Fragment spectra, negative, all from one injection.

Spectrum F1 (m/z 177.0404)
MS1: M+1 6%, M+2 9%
57.0342:8[C3H5O-] 59.0134:14[C2H3O2-] 75.9073:4 87.0084:100[C3H3O3-] 120.8365:5 127.1408:4 129.0186:10[C5H5O4-] 149.0262:5 149.0968:6
Assignment: [M-H]- of C6H10O6; best candidate, uncertain: 2-keto-3-deoxy-d-gluconic acid, O=C(O)C(=O)CC(O)C(O)CO. Observed at 193 s. CE 35.
Structure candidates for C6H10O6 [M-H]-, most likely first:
  2-keto-3-deoxy-d-gluconic acid, O=C(O)C(=O)CC(O)C(O)CO (0.65)
  2,4-dihydroxy-5-(hydroxymethyl)oxolane-2-carboxylic acid, O=C(O)C1(O)CC(O)C(CO)O1 (0.04)
  none of these (0.31)

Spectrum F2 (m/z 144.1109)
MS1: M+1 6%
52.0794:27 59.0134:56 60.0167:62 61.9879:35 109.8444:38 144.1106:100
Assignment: The ion is C8H15O2-. What was isolated is the M+1 isotope of that ion. Observed at 194 s. CE 35.

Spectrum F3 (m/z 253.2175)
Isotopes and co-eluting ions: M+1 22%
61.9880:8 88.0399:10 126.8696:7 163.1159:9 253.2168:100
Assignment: Tentative composition C16H29O2-. A better scan would help confirm this. Observed at 195 s. CE 35.

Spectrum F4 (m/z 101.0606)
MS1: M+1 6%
57.0341:19[C3H5O-] 58.9512:11 59.0135:100[C2H3O2-] 101.0603:30[C5H9O2- (precursor)]
Assignment: Tentative composition C5H9O2-. Observed at 194 s. CE 35.

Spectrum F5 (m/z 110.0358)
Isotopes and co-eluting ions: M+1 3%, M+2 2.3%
67.0298:100[C3H3N2-] 71.8882:11 83.0454:10 110.0354:30[C4H4N3O- (precursor)]
Assignment: Likely formula C4H5N3O ([M-H]-, ion C4H4N3O-). A better scan would help confirm this. Observed at 194 s. CE 35.

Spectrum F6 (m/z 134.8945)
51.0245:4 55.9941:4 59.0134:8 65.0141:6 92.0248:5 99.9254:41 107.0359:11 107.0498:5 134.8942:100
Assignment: Formula: undetermined. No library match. Observed at 193 s. CE 35.

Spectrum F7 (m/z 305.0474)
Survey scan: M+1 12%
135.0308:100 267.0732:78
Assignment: Likely formula C10H13ClN4O5 ([M-H]-, ion C10H12ClN4O5-). What was isolated is the M+2 isotope of that ion. Observed at 198 s. CE 35.

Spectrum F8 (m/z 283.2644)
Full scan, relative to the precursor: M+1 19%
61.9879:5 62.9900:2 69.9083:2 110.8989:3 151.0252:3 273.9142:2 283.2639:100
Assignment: Tentative composition C18H35O2-. Observed at 197 s. CE 35.

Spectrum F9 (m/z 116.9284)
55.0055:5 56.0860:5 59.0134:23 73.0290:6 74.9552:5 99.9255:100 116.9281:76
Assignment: Formula: undetermined. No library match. Observed at 200 s. CE 35.

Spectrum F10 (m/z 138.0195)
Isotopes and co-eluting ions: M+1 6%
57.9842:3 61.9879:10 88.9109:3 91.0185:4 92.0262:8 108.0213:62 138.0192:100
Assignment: The ion is C6H4NO3-. Observed at 199 s. CE 35.

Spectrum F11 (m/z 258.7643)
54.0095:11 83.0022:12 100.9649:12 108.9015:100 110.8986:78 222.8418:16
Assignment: Likely inorganic or metal-containing ion. Observed at 196 s. CE 35.

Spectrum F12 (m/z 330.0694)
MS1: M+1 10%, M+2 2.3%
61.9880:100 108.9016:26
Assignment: Formula: undetermined. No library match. Observed at 200 s. CE 35.

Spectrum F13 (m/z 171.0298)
52.9801:35 57.9999:32 83.0498:100[C5H7O-] 92.9803:31 127.0397:37[C6H7O3-]
Assignment: Likely formula C7H8O5 ([M-H]-, ion C7H7O5-). The spectrum may be mixed. Observed at 194 s. CE 35.
Structure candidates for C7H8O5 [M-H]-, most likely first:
  2-oxohept-4-enedioate, O=C(O)CC=CCC(=O)C(=O)O (0.18)
  2-hydroxy-5-methyl-cis,cis-muconic acid, CC(=CC=C(O)C(=O)O)C(=O)O (0.13)
  none of these (0.69)

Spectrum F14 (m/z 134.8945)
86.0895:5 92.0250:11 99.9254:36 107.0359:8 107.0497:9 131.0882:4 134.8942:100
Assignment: Formula: undetermined. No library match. Observed at 199 s. CE 35.

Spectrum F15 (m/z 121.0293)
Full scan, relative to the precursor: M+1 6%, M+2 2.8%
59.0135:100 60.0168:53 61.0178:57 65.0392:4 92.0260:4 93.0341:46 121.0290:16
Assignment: Likely formula C7H6O2 ([M-H]-, ion C7H5O2-). Observed at 197 s. CE 35.

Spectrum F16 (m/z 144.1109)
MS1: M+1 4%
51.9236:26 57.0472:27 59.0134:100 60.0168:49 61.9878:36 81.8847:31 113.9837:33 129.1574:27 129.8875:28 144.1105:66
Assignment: Tentative composition C8H15O2-. What was isolated is the M+1 isotope of that ion. Observed at 199 s. CE 35.

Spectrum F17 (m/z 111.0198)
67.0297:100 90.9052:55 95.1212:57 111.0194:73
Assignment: Tentative composition C4H3N2O2-. A better scan would help confirm this. The spectrum may be mixed. Observed at 195 s. CE 35.

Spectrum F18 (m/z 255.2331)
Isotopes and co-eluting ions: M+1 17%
59.0135:26[C2H3O2-] 153.9361:1 154.1094:1 156.9906:2 166.8647:2 219.8450:18 235.8544:1 255.2326:100[C16H31O2- (precursor)]
Assignment: Likely formula C16H32O2 ([M-H]-, ion C16H31O2-). A better scan would help confirm this. Observed at 193 s. CE 35.

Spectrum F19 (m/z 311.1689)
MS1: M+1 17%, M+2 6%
183.0116:39[C8H7O3S-] 184.0200:5[C8H8O3S-•] 189.7844:5 233.2156:5 311.1683:100[C17H27O3S- (precursor)]
Assignment: Likely formula C17H28O3S ([M-H]-, ion C17H27O3S-). Likely class: Benzene and substituted derivatives. A better scan would help confirm this. Observed at 194 s. CE 35.
Structure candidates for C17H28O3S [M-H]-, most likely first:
  4-undecan-3-ylbenzenesulfonic acid, CCCCCCCCC(CC)c1ccc(S(=O)(=O)O)cc1 (0.12)
  4-undecan-6-ylbenzenesulfonic acid, CCCCCC(CCCCC)c1ccc(S(=O)(=O)O)cc1 (0.10)
  C11-LAS, CCCCCCC(CCCC)c1ccc(S(=O)(=O)O)cc1 (0.06)
  4-undecan-2-ylbenzenesulfonic acid, CCCCCCCCCC(C)c1ccc(S(=O)(=O)O)cc1 (0.06)
  none of these (0.66)

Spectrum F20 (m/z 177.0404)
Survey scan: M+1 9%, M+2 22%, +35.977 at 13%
59.0135:17[C2H3O2-] 81.0731:8 85.8883:8 87.0084:100[C3H3O3-] 137.8271:9 149.0970:8
Assignment: Likely formula C6H10O6 ([M-H]-, ion C6H9O6-). Observed at 199 s. CE 35.
Structure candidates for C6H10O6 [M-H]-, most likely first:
  Glucosone, O=CC(=O)C(O)C(O)C(O)CO (0.18)
  2,3,4-trihydroxy-5-(hydroxymethyl)oxolane-2-carbaldehyde, O=CC1(O)OC(CO)C(O)C1O (0.06)
  2,4-dihydroxy-5-(hydroxymethyl)oxolane-2-carboxylic acid, O=C(O)C1(O)CC(O)C(CO)O1 (0.05)
  [(2R,3S,4R)-3,4,5-trihydroxy-1-oxopentan-2-yl] formate, O=COC(C=O)C(O)C(O)CO (0.05)
  2-keto-3-deoxy-d-gluconic acid, O=C(O)C(=O)CC(O)C(O)CO (0.04)
  none of these (0.62)

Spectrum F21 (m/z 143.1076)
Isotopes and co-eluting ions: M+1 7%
59.0135:100[C2H3O2-] 143.1073:52[C8H15O2- (precursor)]
Assignment: Likely formula C8H16O2 ([M-H]-, ion C8H15O2-). Observed at 200 s. CE 35.
Structure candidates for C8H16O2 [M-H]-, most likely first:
  Hexyl acetate, CCCCCCOC(C)=O (0.25)
  none of these (0.75)

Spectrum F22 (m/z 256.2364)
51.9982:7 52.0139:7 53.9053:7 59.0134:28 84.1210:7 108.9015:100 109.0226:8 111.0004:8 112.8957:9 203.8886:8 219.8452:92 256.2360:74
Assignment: The ion is C16H31O2-. What was isolated is the M+1 isotope of that ion. The spectrum may be mixed. Observed at 194 s. CE 35.

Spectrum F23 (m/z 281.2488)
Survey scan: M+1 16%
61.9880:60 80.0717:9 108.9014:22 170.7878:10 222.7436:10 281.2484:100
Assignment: Tentative composition C18H33O2-. Observed at 198 s. CE 35.

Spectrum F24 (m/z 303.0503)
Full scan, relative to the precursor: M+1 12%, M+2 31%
135.0308:100[C5H3N4O- from *n1cnc2c(=O)nc[nH]c21] 267.0731:74[C10H11N4O5-]
Assignment: [M+Cl]- of C10H12N4O5, probably Inosine, O=c1nc[nH]c2c1ncn2C1OC(CO)C(O)C1O. Observed at 197 s. CE 35.
Structure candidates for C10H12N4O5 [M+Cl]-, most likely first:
  Inosine, O=c1nc[nH]c2c1ncn2C1OC(CO)C(O)C1O (0.78)
  none of these (0.22)

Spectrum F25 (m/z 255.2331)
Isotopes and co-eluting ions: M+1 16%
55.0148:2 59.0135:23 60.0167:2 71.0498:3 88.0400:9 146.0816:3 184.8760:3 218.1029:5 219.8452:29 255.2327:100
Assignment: Likely formula C16H32O2 ([M-H]-, ion C16H31O2-). Observed at 199 s. CE 35.

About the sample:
Source: Vibrio cholerae
Mass spectrometer: Thermo Fusion Orbitrap
Study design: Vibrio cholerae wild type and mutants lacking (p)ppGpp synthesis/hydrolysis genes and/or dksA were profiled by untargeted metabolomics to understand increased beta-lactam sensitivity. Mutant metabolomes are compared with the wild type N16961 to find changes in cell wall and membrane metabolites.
Method: hilic neg
Genotype: wild type
Strain: N16961 background
Material: bacterial cells
Title: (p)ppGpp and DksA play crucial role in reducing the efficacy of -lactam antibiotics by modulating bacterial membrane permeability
